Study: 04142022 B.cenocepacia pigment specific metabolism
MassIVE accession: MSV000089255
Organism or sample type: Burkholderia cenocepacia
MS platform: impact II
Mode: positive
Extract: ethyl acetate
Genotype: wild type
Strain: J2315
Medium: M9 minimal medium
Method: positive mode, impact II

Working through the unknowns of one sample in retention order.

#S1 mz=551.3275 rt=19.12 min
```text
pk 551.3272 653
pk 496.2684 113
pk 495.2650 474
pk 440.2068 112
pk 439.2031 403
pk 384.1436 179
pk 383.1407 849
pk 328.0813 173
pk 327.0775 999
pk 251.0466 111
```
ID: Neutral losses: C4H8 to 495.2650. [M+H]+ of C34H47O4P; best candidate, uncertain: bis(2,4-ditert-butylphenyl) phenyl phosphate, CC(C)(C)c1ccc(OP(=O)(Oc2ccccc2)Oc2ccc(C(C)(C)C)cc2C(C)(C)C)c(C(C)(C)C)c1.
Candidates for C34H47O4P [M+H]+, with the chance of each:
bis(2,4-ditert-butylphenyl) phenyl phosphate, CC(C)(C)c1ccc(OP(=O)(Oc2ccccc2)Oc2ccc(C(C)(C)C)cc2C(C)(C)C)c(C(C)(C)C)c1, p=0.69
none of these, p=0.31

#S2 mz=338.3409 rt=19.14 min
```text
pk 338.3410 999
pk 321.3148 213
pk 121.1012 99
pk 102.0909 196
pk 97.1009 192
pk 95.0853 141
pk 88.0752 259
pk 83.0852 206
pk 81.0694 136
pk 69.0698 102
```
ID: Neutral losses: NH3 to 321.3148. A weak lead: FA 22:1 amide, C22H43NO, [M+H]+.

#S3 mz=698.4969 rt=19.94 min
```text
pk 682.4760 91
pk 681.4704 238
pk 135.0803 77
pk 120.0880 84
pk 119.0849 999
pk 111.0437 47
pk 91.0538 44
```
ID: Neutral losses: NH3 to 681.4704. C42H68NO7+; most likely C42H64O7 as [M+NH4]+. No structure assigned.
Candidates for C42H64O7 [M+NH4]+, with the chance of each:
CCCCCCCCCCCCCCCCCC(=O)OCC(O)C1OC(c2ccc(C)c(C)c2)OC2COC(c3ccc(C)c(C)c3)OC21, p=0.33
none of these, p=0.67

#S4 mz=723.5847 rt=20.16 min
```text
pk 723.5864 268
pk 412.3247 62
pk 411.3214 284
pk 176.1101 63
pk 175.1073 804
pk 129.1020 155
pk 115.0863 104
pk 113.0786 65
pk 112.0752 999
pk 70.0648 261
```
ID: Ion formula probably C42H79N2O7+.

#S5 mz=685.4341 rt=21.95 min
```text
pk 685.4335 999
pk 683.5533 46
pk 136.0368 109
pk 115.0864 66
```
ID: Composition C42H63NaO4P+; not identified further. Another ion of the same compound would help confirm this.

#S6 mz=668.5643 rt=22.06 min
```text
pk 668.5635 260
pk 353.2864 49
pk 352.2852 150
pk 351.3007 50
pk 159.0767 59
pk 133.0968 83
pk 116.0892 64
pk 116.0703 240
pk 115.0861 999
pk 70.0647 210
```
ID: Ion formula probably C39H75N2O6+. What was isolated is the M+1 isotope of that ion.

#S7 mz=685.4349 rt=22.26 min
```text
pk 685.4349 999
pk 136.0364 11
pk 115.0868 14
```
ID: Composition C42H63NaO4P+; not identified further. Another ion of the same compound would help confirm this.

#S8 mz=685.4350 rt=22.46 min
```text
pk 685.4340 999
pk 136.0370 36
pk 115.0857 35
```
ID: Composition C42H63NaO4P+; not identified further. Another ion of the same compound would help confirm this.

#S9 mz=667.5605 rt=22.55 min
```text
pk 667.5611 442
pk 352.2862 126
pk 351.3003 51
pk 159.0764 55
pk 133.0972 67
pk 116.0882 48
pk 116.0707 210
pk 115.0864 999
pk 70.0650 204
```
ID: C39H75N2O6+; most likely C39H74N2O6 as [M+H]+. No structure assigned.
Candidates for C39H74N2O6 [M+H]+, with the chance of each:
CCCCCCC=CCCCCCCCC(O)CC(=O)OC(CCCCCCCCCCCCC)CC(=O)NC(CCCN)C(=O)O (in silico), p=0.11
none of these, p=0.89

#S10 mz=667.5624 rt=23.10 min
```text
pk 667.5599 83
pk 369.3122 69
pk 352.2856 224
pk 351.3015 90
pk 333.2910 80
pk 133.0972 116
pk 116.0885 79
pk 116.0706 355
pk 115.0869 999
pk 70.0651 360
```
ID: C39H75N2O6+; most likely C39H74N2O6 as [M+H]+. No structure assigned. Class: Carboxylic acids and derivatives.
Candidates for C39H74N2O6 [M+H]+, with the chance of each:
CCCCCCC=CCCCCCCCC(O)CC(=O)OC(CCCCCCCCCCCCC)CC(=O)NC(CCCN)C(=O)O (in silico), p=0.11
none of these, p=0.89
